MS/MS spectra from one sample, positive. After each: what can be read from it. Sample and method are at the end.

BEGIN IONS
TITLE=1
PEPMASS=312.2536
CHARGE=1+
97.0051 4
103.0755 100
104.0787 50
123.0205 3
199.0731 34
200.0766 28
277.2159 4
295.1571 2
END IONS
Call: Ion formula C18H34NO3+; adduct and structure open. It comes off at 9.3 min.

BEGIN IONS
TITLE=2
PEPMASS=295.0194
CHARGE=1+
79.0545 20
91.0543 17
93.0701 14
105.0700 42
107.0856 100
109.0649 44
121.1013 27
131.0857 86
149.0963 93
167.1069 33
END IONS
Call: By mass alone: 93.0701 C7H9+, 91.0543 C7H7+, 79.0545 C6H7+. Formula: undetermined. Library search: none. It comes off at 9.3 min.

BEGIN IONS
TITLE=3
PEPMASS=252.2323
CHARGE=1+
81.0701 84 C6H9+ loss of C10H21NO
83.0857 35 C6H11+ loss of C10H19NO
95.0857 100 C7H11+ loss of C9H19NO
109.1013 58 C8H13+ loss of C8H17NO
133.1013 36 C10H13+ loss of C6H17NO
135.1169 37 C10H15+ loss of C6H15NO
211.1694 42
217.1954 94 C16H25+ loss of H2O + NH3
235.2059 58 C16H27O+ loss of NH3
252.2322 59 C16H30NO+ precursor
END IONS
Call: Tentatively the lipid FA 16:2 amide (C16H29NO, [M+H]+). Estimated probability 0.53. It comes off at 10.2 min.

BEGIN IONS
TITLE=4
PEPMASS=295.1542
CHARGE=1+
85.1014 15 C6H13+
89.0598 100 C4H9O2+
90.0631 32
105.0336 86 C7H5O+ loss of C9H18O4
133.0860 22 C6H13O3+ loss of C10H10O2
149.0599 83 C9H9O2+ loss of C7H14O3
151.0966 50 C6H15O4+ loss of C10H8O
152.1000 31
177.0548 21 C10H9O3+ loss of C6H14O2
278.2412 36
END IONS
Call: [M+H]+ of C16H22O5; a weak lead is 2-(2-butoxyethoxy)ethyl 2-oxo-2-phenylacetate, CCCCOCCOCCOC(=O)C(=O)c1ccccc1 or something close to it. Likely class: Benzene and substituted derivatives. Estimated probability 0.51. It comes off at 10.1 min.
Ranked candidates for C16H22O5 [M+H]+: 35% 2-(2-butoxyethoxy)ethyl 2-oxo-2-phenylacetate, CCCCOCCOCCOC(=O)C(=O)c1ccccc1; 65% other

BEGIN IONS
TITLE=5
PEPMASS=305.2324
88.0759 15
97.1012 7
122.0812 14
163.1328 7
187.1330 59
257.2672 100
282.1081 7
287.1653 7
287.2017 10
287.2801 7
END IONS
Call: By mass alone: 163.1328 C8H19O3+, 97.1012 C7H13+, 88.0759 C4H10NO+. Formula: undetermined. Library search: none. It comes off at 9.2 min.

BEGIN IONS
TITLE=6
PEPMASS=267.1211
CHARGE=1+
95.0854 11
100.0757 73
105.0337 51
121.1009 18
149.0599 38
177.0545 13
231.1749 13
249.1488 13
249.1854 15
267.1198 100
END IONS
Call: By mass alone: 121.1009 C9H13+, 100.0757 C5H10NO+, 95.0854 C7H11+. Formula: undetermined. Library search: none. It comes off at 8.9 min.

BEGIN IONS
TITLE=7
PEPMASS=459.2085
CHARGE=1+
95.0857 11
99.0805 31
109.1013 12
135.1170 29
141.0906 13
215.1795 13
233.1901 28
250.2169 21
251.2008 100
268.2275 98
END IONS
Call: Formula candidates: C19H31N4O9+ 0.51. If right, neutral C19H30N4O9, [M+H]+. Under C19H31N4O9+: assigned ions: 268.2275 C16H30NO2+, 251.2008 C16H27O2+, 250.2169 C16H28NO+, 233.1901 C16H25O+, 215.1795 C16H23+, 141.0906 C8H13O2+, 135.1170 C10H15+, 109.1013 C8H13+, 99.0805 C6H11O+, 95.0857 C7H11+. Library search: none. It comes off at 9.3 min.

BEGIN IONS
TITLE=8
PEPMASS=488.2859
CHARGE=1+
83.0858 6 C6H11+
117.0547 100 C5H9O3+
121.0648 11 C8H9O+
121.1014 7 C9H13+
147.0441 35 C9H7O2+
231.1385 29 C15H19O2+
275.1641 13
307.1900 12 C18H27O4+ loss of C6H15NO5
393.2289 10 C22H33O6+ loss of C2H9NO3
453.2455 46
END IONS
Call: Likely formula C24H38O9 ([M+NH4]+, ion C24H42NO9+). Estimated probability 0.87. It comes off at 8.9 min.

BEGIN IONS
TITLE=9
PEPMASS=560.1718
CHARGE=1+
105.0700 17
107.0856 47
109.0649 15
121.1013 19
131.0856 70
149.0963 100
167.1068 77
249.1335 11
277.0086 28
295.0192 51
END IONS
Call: By mass alone: 149.0963 C10H13O+, 131.0856 C10H11+, 121.1013 C9H13+, 109.0649 C7H9O+, 107.0856 C8H11+, 105.0700 C8H9+. Formula candidates: C18H36NNaO15P+ 0.18; C22H30N3O14+ 0.14. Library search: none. It comes off at 10.1 min.

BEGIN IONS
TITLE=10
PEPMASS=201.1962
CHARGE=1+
81.0702 4 C6H9+ loss of C5H16N2O
95.0855 4 C7H11+ loss of C4H14N2O
123.1171 3
128.1434 23 C8H18N+ loss of C3H7NO
130.1591 100 C8H20N+ loss of C3H5NO
131.9745 3
141.0700 4
156.1383 6 C9H18NO+ loss of C2H7N
173.0966 5
201.1963 17 C11H25N2O+ precursor
END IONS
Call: Likely formula C11H24N2O ([M+H]+, ion C11H25N2O+). Estimated probability 0.87. It comes off at 9.0 min.

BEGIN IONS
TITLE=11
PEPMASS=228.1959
81.0702 10 C6H9+ loss of C7H17NO2
83.0856 16 C6H11+ loss of C7H15NO2
95.0855 30 C7H11+ loss of C6H15NO2
100.1122 100 C6H14N+ loss of C7H12O2
101.1155 95
109.1013 26 C8H13+ loss of C5H13NO2
117.0549 23
165.1643 10 C12H21+ loss of CH5NO2
175.1479 17 C13H19+ loss of 2 H2O + NH3
210.1689 63
END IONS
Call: [M+H]+ of C13H25NO2; a weak lead is 13-aminotridec-8-enoic acid, NCCCCC=CCCCCCCC(=O)O or something close to it. Estimated probability 0.64. It comes off at 7.7 min.
Ranked candidates for C13H25NO2 [M+H]+: 64% 13-aminotridec-8-enoic acid, NCCCCC=CCCCCCCC(=O)O; 36% other

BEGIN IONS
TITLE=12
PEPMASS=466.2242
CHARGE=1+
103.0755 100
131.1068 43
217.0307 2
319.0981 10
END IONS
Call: By mass alone: 131.1068 C7H15O2+, 103.0755 C5H11O2+. Formula: undetermined. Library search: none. It comes off at 9.0 min.

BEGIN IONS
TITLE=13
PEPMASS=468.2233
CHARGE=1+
89.0598 11 C4H9O2+
105.0699 9 C8H9+
111.0443 9 C6H7O2+
119.0857 9 C9H11+
133.1011 11 C10H13+
149.0237 18 C8H5O3+
155.0705 13 C8H11O3+
193.0498 61 C10H9O4+
255.0871 11 C12H15O6+
451.1963 100 C23H31O9+ loss of NH3
END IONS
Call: Likely formula C23H30O9 ([M+NH4]+, ion C23H34NO9+). Likely class: Carboxylic acids and derivatives. Estimated probability 0.84. It comes off at 10.0 min.

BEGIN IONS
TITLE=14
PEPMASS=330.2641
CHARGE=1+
119.0862 24 C9H11+
157.1014 26 C12H13+ loss of C6H23NO4
159.1168 68 C12H15+ loss of C6H21NO4
173.1328 53 C13H17+ loss of C5H19NO4
199.1485 45 C15H19+ loss of C3H17NO4
217.1589 80 C15H21O+ loss of C3H15NO3
235.1336 25
235.1695 100 C15H23O2+ loss of C3H13NO2
253.1436 27
253.1792 28 C15H25O3+ loss of C3H11NO
END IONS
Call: Likely formula C18H32O4 ([M+NH4]+, ion C18H36NO4+). Estimated probability 0.88. It comes off at 7.8 min.

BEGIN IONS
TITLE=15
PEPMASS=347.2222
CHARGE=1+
95.0857 21 C7H11+
121.1013 64 C9H13+
147.0806 34 C10H11O+
175.1116 23 C12H15O+ loss of C9H16O3
241.1954 28 C18H25+ loss of C3H6O4
251.1798 100 C19H23+ loss of C2H8O4
269.1903 83 C19H25O+ loss of C2H6O3
297.1859 37 C20H25O2+ loss of CH6O2
315.1959 68 C20H27O3+ loss of CH4O
347.2172 36
END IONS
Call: Likely formula C21H30O4 ([M+H]+, ion C21H31O4+). Estimated probability 0.90. It comes off at 9.9 min.

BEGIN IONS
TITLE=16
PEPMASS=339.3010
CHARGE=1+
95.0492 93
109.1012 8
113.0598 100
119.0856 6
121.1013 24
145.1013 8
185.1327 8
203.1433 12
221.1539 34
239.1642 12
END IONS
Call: By mass alone: 121.1013 C9H13+, 119.0856 C9H11+, 113.0598 C6H9O2+, 109.1012 C8H13+, 95.0492 C6H7O+. Formula candidates: C20H39N2O2+ 0.41. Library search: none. It comes off at 10.2 min.

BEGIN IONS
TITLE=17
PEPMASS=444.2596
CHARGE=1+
117.0547 100 C5H9O3+
121.0648 12 C8H9O+
129.0911 12 C7H13O2+
147.0441 19 C9H7O2+
165.0911 12 C10H13O2+
183.1380 14 C11H19O2+
231.1381 14 C15H19O2+
263.1643 13 C16H23O3+ loss of C6H15NO5
349.2014 36 C20H29O5+ loss of C2H9NO3
409.2206 60
END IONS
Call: Likely formula C22H34O8 ([M+NH4]+, ion C22H38NO8+). Estimated probability 0.86. It comes off at 8.9 min.

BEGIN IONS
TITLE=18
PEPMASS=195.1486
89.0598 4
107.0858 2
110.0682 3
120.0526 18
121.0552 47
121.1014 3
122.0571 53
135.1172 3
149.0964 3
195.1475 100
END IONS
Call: By mass alone: 149.0964 C10H13O+, 135.1172 C10H15+, 121.1014 C9H13+. Formula: undetermined. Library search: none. It comes off at 8.0 min.

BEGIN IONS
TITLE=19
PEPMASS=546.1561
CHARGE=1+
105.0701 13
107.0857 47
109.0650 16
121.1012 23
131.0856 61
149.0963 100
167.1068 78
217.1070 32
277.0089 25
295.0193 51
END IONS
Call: By mass alone: 149.0963 C10H13O+, 131.0856 C10H11+, 121.1012 C9H13+, 109.0650 C7H9O+, 107.0857 C8H11+, 105.0701 C8H9+. Formula candidates: C17H34NNaO15P+ 0.15; C21H28N3O14+ 0.09. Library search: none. It comes off at 9.2 min.

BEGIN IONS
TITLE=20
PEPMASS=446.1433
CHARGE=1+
107.0856 43 C8H11+
121.1013 16 C9H13+
131.0857 56 C10H11+
149.0963 81 C10H13O+
167.1069 60 C10H15O2+
193.0497 16 C10H9O4+
277.0087 21
295.0193 39
385.0923 33 C20H17O8+ loss of C2H7NO
429.1185 100 C22H21O9+ loss of NH3
END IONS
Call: Tentative composition C22H24NO9+. Estimated probability 0.55. It comes off at 9.7 min.
Ranked candidates for C22H20O9 [M+NH4]+: 21% O=C1OCCOCCOC(=O)c2ccc(cc2)C(=O)OCCOC(=O)c2ccc1cc2; 8% O=C1OCCOCCOC(=O)c2cccc(c2)C(=O)OCCOC(=O)c2cccc1c2; 3% O=C1OCCOCCOC(=O)c2ccccc2C(=O)OCCOC(=O)c2ccccc21; 68% other

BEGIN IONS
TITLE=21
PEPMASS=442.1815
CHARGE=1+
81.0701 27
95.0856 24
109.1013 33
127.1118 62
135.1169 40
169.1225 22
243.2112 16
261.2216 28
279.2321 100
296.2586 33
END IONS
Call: By mass alone: 169.1225 C10H17O2+, 135.1169 C10H15+, 127.1118 C8H15O+, 109.1013 C8H13+, 95.0856 C7H11+, 81.0701 C6H9+. Formula candidates: C21H33NO5PS+ 0.12; C15H34NNaO10P+ 0.11. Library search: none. It comes off at 10.1 min.

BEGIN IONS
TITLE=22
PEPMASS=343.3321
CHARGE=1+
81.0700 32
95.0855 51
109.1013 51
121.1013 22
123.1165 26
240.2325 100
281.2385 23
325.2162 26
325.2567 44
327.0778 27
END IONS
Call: By mass alone: 123.1165 C9H15+, 121.1013 C9H13+, 109.1013 C8H13+, 95.0855 C7H11+, 81.0700 C6H9+. Formula candidates: C20H43N2O2+ 0.40. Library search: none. It comes off at 10.3 min.

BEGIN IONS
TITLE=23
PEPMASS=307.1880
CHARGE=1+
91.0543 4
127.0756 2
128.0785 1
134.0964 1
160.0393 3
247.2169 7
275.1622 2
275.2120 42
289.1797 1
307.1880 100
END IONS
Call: Tentative composition C16H28NaO4+. It comes off at 8.1 min.

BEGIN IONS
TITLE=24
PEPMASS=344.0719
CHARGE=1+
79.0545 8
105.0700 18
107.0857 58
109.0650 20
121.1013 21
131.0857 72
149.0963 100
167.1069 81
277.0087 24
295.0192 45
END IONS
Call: By mass alone: 131.0857 C10H11+, 121.1013 C9H13+, 109.0650 C7H9O+, 107.0857 C8H11+, 105.0700 C8H9+, 79.0545 C6H7+. Formula candidates: C15H19ClNO4S+ 0.16. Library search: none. It comes off at 8.2 min.

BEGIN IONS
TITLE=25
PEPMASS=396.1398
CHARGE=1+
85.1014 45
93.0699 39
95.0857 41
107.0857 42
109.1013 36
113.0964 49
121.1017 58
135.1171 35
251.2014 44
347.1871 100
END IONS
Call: By mass alone: 135.1171 C10H15+, 121.1017 C9H13+, 113.0964 C7H13O+, 109.1013 C8H13+, 107.0857 C8H11+, 95.0857 C7H11+, 93.0699 C7H9+, 85.1014 C6H13+. Formula: undetermined. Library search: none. It comes off at 9.4 min.

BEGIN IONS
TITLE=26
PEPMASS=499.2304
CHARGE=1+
87.0442 8 C4H7O2+
89.0599 20 C4H9O2+
99.0441 7 C5H7O2+
133.0862 12 C6H13O3+
151.0755 5 C9H11O2+
169.0868 8 C9H13O3+
185.0810 7 C9H13O4+
213.0760 9 C10H13O5+
257.1012 6
261.1100 100 C13H18NaO4+
END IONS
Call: Tentative composition C26H36NaO8+. Estimated probability 0.55. It comes off at 7.7 min.

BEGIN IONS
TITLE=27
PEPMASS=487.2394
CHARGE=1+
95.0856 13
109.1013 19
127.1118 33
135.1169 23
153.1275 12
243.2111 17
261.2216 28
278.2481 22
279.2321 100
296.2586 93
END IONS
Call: By mass alone: 153.1275 C10H17O+, 135.1169 C10H15+, 127.1118 C8H15O+, 109.1013 C8H13+, 95.0856 C7H11+. Formula candidates: C21H35N4O9+ 0.09. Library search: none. It comes off at 10.1 min.

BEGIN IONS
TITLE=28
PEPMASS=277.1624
83.0857 4 C6H11+ loss of C11H14OS
89.0598 14
151.0966 5
161.0421 7 C10H9S+ loss of C7H16O
175.0578 15 C11H11S+ loss of C6H14O
177.0732 5 C11H13S+ loss of C6H12O
189.0734 21 C12H13S+ loss of C5H12O
203.0891 21 C13H15S+ loss of C4H10O
217.1050 12 C14H17S+ loss of C3H8O
277.1621 100 C17H25OS+ precursor
END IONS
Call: Tentative composition C17H25OS+. This scan alone may not settle the call. Estimated probability 0.87. It comes off at 10.1 min.

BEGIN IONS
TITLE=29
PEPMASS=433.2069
83.0495 10 C5H7O+
111.0440 16 C6H7O2+
127.0754 6 C7H11O2+
155.0704 100 C8H11O3+
169.0863 6 C9H13O3+
173.0811 17 C8H13O4+
217.1072 14 C10H17O5+
226.1804 7
389.1847 6
433.2107 33 C20H33O10+ precursor
END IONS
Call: Tentatively 1,4,7,14,17,20-hexaoxacyclohexacosane-8,13,21,26-tetrone, O=C1CCCCC(=O)OCCOCCOC(=O)CCCCC(=O)OCCOCCO1 (C20H32O10, [M+H]+). Estimated probability 0.64. It comes off at 7.6 min.
Ranked candidates for C20H32O10 [M+H]+: 64% 1,4,7,14,17,20-hexaoxacyclohexacosane-8,13,21,26-tetrone, O=C1CCCCC(=O)OCCOCCOC(=O)CCCCC(=O)OCCOCCO1; 36% other

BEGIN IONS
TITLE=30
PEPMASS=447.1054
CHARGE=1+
80.9479 7
81.0699 5 C6H9+
89.0599 18 C4H9O2+
99.0441 100 C5H7O2+
105.0695 4
106.9498 4
133.0860 10 C6H13O3+
137.0958 6 C9H13O+
447.1066 48 C20H24KO9+ precursor
END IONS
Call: Likely formula C20H24O9 ([M+K]+, ion C20H24KO9+). Another ion of the same compound would help confirm this. Estimated probability 0.85. It comes off at 8.8 min.

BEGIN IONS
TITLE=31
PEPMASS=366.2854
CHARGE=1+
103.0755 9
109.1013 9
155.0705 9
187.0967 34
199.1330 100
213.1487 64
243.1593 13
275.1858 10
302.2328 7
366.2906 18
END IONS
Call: By mass alone: 155.0705 C8H11O3+, 109.1013 C8H13+, 103.0755 C5H11O2+. Formula candidates: C18H40NO6+ 0.34. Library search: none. It comes off at 9.4 min.

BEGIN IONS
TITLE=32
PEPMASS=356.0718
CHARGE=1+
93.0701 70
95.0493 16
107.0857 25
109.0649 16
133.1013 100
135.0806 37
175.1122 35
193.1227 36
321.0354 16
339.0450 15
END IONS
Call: Losses from the precursor: NH3 to 339.0450, H2O + NH3 to 321.0354. By mass alone: 135.0806 C9H11O+, 133.1013 C10H13+, 109.0649 C7H9O+, 107.0857 C8H11+, 95.0493 C6H7O+, 93.0701 C7H9+. Formula candidates: C16H19ClNO4S+ 0.34. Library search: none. It comes off at 7.5 min.

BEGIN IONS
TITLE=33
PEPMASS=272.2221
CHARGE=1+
90.0551 100 C3H8NO2+ loss of C12H22O
95.0854 9 C7H11+ loss of C8H19NO3
100.1119 5 C6H14N+ loss of C9H16O3
109.1015 5 C8H13+ loss of C7H17NO3
177.1633 12 C13H21+ loss of C2H9NO3
209.1646 5
227.1749 12
240.1111 7
254.1614 9
254.2481 6
END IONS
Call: Likely formula C15H29NO3 ([M+H]+, ion C15H30NO3+). Likely class: Carboxylic acids and derivatives. Estimated probability 0.85. It comes off at 10.3 min.
Ranked candidates for C15H29NO3 [M+H]+: 10% 2-(dodecanoylamino)propanoic acid, CCCCCCCCCCCC(=O)NC(C)C(=O)O; 6% N-Dodecanoyl-N-methylglycine, CCCCCCCCCCCC(=O)N(C)CC(=O)O; 84% other

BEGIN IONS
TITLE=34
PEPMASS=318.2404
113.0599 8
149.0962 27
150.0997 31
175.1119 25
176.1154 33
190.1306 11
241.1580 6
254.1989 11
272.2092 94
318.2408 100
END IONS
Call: Ion formula C18H33NNaO2+; adduct and structure open. Another ion of the same compound would help confirm this. It comes off at 10.3 min.

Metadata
Source given for the study: environmental samples
Mass spectrometer: Q Exactive
Material: reef water dissolved organic matter
Setting: coral reef
Project: Moorea2021 Diel PearlJam Recharge
Tags: Coral reefs, DOM
MassIVE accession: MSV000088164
